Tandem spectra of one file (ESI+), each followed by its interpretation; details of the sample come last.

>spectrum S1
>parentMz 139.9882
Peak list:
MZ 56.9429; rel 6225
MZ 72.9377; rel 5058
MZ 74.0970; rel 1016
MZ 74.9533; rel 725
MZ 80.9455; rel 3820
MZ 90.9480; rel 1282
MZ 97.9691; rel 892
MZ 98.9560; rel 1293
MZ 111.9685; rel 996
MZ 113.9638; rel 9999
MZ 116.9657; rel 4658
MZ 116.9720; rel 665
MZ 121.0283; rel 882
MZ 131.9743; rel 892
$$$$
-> Likely inorganic or metal-containing ion. tR 116 s.

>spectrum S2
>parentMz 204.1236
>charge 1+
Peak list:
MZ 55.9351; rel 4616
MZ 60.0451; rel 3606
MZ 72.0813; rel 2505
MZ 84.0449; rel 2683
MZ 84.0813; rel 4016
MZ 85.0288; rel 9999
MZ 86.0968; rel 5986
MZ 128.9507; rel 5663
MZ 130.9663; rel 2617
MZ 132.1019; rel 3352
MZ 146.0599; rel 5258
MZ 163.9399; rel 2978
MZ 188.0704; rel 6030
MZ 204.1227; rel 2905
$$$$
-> Tentative composition C9H18NO4+. tR 104 s.

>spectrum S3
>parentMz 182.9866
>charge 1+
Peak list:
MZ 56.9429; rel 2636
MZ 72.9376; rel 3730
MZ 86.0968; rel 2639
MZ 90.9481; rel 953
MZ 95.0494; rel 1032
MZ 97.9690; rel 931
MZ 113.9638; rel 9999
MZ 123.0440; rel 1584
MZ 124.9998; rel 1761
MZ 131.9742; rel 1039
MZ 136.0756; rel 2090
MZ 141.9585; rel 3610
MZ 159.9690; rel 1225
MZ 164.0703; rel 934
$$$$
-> Reads as iron adduct ion (FeC5H7N2O2+). tR 145 s.

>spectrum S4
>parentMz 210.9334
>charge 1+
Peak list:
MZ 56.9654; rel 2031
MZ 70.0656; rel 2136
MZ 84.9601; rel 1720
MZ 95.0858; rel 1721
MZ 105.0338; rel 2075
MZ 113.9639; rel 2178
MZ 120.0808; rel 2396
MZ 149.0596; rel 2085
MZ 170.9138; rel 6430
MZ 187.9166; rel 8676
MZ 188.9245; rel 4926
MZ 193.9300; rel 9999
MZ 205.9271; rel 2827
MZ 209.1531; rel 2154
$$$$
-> No annotation. tR 113 s.

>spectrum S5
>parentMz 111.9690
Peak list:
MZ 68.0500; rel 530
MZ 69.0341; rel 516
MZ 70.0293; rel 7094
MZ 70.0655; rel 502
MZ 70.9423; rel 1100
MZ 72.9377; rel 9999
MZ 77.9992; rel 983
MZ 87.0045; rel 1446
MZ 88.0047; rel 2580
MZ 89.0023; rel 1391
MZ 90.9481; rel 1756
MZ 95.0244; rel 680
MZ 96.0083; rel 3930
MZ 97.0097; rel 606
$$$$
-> Unknown. tR 112 s.

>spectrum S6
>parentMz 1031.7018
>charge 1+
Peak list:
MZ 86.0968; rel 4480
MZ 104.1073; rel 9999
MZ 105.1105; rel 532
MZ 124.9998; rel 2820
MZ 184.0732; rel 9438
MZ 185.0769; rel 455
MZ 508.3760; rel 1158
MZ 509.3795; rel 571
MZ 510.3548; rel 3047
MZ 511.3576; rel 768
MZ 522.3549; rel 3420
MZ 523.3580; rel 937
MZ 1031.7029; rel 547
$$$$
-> By mass alone: 104.1073 C5H14NO+, 86.0968 C5H12N+. tR 180 s.

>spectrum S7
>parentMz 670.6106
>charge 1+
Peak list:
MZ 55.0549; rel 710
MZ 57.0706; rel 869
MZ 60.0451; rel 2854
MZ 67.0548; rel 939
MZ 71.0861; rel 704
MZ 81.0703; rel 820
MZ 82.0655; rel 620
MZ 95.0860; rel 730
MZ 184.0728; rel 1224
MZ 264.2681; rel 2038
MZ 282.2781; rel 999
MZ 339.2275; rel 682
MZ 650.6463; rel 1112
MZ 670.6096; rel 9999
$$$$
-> By mass alone: 95.0860 C7H11+, 82.0655 C5H8N+, 81.0703 C6H9+, 71.0861 C5H11+, 67.0548 C5H7+, 60.0451 C2H6NO+, 57.0706 C4H9+, 55.0549 C4H7+. tR 216 s.

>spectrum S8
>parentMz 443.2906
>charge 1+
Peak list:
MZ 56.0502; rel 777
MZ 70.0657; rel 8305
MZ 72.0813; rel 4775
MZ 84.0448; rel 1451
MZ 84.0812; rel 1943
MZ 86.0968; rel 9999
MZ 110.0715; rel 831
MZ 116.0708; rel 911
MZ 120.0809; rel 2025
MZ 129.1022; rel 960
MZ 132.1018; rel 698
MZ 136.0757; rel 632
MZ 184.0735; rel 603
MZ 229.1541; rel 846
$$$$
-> Ranked ion formulas (unconfirmed): C26H39N2O4+ (89% of fragment height). The first would be C26H38N2O4 as [M+H]+. If C26H39N2O4+: main product ions: 136.0757 C8H10NO+, 132.1018 C6H14NO2+, 129.1022 C6H13N2O+, 120.0809 C8H10N+, 116.0708 C5H10NO2+, 86.0968 C5H12N+, 84.0812 C5H10N+, 84.0448 C4H6NO+, 72.0813 C4H10N+, 70.0657 C4H8N+, 56.0502 C3H6N+. tR 142 s.

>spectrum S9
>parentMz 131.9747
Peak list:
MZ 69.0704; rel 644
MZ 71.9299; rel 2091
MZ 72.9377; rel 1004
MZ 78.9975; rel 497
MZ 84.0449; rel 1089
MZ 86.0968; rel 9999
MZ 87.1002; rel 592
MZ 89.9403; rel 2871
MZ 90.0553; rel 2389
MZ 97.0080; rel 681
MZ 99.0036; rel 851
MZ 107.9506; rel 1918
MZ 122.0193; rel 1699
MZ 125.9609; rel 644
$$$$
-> Unassigned. tR 106 s.

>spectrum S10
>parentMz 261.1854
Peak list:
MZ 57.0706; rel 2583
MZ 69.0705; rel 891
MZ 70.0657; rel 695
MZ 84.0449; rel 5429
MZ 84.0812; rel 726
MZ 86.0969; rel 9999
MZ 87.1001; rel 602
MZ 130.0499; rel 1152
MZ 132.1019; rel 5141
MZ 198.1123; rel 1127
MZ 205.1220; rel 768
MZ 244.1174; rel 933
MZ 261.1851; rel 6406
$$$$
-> By mass alone: 86.0969 C5H12N+, 84.0812 C5H10N+, 70.0657 C4H8N+, 69.0705 C5H9+, 57.0706 C4H9+. tR 89 s.

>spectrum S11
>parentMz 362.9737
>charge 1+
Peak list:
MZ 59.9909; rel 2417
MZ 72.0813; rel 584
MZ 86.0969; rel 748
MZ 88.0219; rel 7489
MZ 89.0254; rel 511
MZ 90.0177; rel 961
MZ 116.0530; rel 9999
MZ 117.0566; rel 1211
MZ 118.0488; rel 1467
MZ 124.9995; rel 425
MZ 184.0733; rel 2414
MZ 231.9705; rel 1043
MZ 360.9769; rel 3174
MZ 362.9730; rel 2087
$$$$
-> By mass alone: 86.0969 C5H12N+, 72.0813 C4H10N+. tR 232 s.

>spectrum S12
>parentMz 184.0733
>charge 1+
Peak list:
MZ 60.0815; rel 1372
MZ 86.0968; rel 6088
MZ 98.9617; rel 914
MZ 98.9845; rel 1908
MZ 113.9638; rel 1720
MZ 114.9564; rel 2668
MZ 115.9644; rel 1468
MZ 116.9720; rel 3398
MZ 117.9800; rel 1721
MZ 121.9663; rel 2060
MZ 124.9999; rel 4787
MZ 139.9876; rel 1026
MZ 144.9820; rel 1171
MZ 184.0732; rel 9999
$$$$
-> The ion is C5H15NO4P+. Possibly formed in the source. tR 202 s.

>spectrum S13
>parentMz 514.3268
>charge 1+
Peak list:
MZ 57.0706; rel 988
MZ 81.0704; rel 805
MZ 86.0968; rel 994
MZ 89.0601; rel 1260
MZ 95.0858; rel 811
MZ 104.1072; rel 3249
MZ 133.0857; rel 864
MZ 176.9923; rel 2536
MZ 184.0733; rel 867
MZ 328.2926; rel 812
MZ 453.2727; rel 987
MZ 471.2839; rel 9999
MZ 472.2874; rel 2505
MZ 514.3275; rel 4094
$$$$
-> Probably LPE O-20:2, C25H50NO6P, as [M+Na]+. tR 188 s.
Annotated peaks: 57.0706 C4H9+; 81.0704 C6H9+; 86.0968 C5H12N+; 95.0858 C7H11+; 104.1072 C5H14NO+; 176.9923 C3H7NaO5P+; 471.2839 C23H45NaO6P+; 514.3275 precursor

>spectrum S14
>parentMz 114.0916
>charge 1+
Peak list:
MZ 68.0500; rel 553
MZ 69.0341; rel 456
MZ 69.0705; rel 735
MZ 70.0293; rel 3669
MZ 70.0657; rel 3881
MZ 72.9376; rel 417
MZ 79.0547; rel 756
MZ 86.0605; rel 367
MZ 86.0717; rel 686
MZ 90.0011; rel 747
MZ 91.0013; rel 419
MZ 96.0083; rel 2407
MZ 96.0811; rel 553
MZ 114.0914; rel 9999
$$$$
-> Likely formula C6H11NO ([M+H]+, ion C6H12NO+). tR 165 s.
Annotated peaks: 68.0500 C4H6N+; 69.0341 C4H5O+; 69.0705 C5H9+; 70.0293 C3H4NO+; 70.0657 C4H8N+; 79.0547 C6H7+; 86.0605 C4H8NO+; 96.0811 C6H10N+; 114.0914 precursor

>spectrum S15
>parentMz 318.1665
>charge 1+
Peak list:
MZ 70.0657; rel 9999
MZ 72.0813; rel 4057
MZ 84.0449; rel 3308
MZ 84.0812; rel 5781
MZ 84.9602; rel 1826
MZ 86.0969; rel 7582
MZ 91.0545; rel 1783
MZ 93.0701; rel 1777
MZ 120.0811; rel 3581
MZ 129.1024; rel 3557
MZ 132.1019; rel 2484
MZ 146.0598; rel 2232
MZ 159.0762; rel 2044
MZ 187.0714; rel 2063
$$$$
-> Likely formula C13H23N3O6 ([M+H]+, ion C13H24N3O6+). tR 96 s.
Annotated peaks: 70.0657 C4H8N+; 72.0813 C4H10N+; 84.0449 C4H6NO+; 84.0812 C5H10N+; 86.0969 C5H12N+; 91.0545 C7H7+; 93.0701 C7H9+; 120.0811 C8H10N+; 129.1024 C6H13N2O+; 132.1019 C6H14NO2+; 146.0598 C9H8NO+; 159.0762 C6H11N2O3+; 187.0714 C7H11N2O4+

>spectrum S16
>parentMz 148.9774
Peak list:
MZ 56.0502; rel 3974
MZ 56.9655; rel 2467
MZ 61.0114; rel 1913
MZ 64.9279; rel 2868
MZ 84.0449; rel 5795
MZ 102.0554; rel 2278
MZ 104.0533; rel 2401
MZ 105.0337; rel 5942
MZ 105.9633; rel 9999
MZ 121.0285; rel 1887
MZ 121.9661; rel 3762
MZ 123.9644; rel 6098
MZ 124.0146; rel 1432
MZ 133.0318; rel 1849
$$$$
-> Likely inorganic or metal-containing ion. A better scan would help confirm this. tR 101 s.

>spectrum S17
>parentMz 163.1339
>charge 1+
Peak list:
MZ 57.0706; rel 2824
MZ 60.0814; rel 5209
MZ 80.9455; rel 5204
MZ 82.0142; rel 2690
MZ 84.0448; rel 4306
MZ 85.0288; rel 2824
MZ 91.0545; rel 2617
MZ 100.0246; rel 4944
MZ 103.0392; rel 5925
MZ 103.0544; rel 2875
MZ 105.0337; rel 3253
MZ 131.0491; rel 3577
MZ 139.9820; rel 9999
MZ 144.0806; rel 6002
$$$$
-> By mass alone: 91.0545 C7H7+, 57.0706 C4H9+. tR 148 s.

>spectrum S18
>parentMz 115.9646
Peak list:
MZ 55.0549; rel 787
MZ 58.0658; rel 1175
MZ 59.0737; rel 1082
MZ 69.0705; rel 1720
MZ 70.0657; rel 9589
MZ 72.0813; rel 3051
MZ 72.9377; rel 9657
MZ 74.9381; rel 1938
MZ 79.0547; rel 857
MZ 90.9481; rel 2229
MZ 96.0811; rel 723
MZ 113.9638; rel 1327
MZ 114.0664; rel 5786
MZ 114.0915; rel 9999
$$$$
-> No confident match or formula. tR 112 s.

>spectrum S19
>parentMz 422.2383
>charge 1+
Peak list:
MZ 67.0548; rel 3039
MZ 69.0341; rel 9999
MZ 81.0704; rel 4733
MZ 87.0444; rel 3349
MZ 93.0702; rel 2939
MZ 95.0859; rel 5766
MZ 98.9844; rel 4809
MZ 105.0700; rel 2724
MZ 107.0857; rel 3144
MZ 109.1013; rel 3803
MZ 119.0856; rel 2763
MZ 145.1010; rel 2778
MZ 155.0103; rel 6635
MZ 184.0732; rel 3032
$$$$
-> By mass alone: 145.1010 C11H13+, 119.0856 C9H11+, 109.1013 C8H13+, 107.0857 C8H11+, 105.0700 C8H9+, 95.0859 C7H11+, 93.0702 C7H9+, 87.0444 C4H7O2+, 81.0704 C6H9+, 69.0341 C4H5O+, 67.0548 C5H7+. tR 168 s.

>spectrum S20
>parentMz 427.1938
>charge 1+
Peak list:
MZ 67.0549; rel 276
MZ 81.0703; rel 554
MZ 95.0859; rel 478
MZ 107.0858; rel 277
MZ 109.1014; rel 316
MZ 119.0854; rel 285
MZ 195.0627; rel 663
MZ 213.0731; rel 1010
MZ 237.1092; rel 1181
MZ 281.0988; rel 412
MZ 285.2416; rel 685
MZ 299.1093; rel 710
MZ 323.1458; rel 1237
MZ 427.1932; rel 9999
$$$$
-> By mass alone: 119.0854 C9H11+, 109.1014 C8H13+, 107.0858 C8H11+, 95.0859 C7H11+, 81.0703 C6H9+, 67.0549 C5H7+. tR 167 s.

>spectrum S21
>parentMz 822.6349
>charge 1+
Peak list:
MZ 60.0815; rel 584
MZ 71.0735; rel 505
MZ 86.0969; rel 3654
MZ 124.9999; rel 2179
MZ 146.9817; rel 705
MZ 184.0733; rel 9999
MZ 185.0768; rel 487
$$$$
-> Probably PC O-40:5, C48H88NO7P, as [M+H]+. tR 213 s.
Annotated peaks: 60.0815 C3H10N+; 86.0969 C5H12N+; 124.9999 C2H6O4P+; 184.0733 C5H15NO4P+

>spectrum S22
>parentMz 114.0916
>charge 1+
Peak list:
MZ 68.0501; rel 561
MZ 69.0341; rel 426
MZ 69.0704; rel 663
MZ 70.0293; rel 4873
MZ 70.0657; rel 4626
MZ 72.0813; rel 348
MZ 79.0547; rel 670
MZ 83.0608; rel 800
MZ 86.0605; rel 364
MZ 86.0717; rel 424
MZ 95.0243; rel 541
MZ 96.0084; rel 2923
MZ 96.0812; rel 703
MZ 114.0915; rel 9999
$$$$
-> Likely formula C6H11NO ([M+H]+, ion C6H12NO+). tR 205 s.
Annotated peaks: 68.0501 C4H6N+; 69.0341 C4H5O+; 69.0704 C5H9+; 70.0293 C3H4NO+; 70.0657 C4H8N+; 72.0813 C4H10N+; 79.0547 C6H7+; 86.0605 C4H8NO+; 96.0812 C6H10N+; 114.0915 precursor

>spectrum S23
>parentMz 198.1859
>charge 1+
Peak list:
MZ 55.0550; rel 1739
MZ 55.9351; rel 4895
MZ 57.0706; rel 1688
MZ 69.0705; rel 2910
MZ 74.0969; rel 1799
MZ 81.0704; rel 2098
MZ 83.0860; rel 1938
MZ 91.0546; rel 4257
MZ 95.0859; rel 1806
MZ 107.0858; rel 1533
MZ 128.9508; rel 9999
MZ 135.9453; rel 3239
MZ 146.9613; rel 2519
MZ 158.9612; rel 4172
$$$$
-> Likely formula C12H20O ([M+NH4]+, ion C12H24NO+). Much of the strong signal is not assigned to this ion. tR 155 s.

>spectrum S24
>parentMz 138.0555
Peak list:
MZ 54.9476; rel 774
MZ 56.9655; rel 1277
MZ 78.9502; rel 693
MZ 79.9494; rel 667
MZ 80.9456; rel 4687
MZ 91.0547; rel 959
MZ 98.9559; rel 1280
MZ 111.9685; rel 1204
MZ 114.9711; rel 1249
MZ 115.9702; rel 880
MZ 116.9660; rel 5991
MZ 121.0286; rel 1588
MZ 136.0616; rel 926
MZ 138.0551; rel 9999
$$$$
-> Tentative composition C7H8NO2+. This spectrum alone may not be enough to confirm it. tR 102 s.

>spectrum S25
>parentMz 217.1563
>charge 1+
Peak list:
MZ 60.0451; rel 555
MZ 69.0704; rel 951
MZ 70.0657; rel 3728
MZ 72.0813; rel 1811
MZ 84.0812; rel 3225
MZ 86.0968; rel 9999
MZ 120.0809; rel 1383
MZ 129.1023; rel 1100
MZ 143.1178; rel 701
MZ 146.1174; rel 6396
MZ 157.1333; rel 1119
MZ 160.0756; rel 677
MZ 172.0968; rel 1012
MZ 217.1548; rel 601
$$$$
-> By mass alone: 86.0968 C5H12N+, 84.0812 C5H10N+, 72.0813 C4H10N+, 70.0657 C4H8N+, 69.0704 C5H9+, 60.0451 C2H6NO+. tR 135 s.

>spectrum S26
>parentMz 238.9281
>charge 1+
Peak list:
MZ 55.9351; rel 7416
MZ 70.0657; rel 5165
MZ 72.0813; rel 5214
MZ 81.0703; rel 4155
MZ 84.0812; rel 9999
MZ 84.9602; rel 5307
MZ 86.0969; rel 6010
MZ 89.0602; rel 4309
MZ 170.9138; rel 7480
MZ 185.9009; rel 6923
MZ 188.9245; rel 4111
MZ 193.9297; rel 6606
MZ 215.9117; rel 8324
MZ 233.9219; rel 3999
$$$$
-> Likely inorganic or metal-containing ion. A better scan would help confirm this. tR 105 s.

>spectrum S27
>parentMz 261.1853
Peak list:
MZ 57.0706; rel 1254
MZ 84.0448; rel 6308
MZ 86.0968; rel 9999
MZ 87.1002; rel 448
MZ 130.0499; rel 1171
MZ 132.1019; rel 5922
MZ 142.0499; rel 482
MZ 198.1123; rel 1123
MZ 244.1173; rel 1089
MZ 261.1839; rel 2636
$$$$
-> By mass alone: 86.0968 C5H12N+, 57.0706 C4H9+. tR 112 s.

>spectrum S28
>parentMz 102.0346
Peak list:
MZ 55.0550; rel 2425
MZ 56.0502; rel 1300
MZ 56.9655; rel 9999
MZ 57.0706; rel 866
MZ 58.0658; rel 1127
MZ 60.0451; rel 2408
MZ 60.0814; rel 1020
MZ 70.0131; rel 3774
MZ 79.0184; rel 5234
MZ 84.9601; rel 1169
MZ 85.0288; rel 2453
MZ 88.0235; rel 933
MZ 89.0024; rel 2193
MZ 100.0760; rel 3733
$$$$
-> Unknown. tR 115 s.

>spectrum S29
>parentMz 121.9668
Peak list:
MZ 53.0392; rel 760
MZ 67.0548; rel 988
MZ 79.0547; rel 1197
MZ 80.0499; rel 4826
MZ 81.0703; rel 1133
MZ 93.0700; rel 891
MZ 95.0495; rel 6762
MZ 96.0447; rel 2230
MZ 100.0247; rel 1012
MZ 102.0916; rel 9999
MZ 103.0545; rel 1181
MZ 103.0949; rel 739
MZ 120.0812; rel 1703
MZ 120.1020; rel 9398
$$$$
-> No annotation. tR 118 s.

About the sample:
Instrument: Q Exactive Plus
Run type: pooled QC
Method: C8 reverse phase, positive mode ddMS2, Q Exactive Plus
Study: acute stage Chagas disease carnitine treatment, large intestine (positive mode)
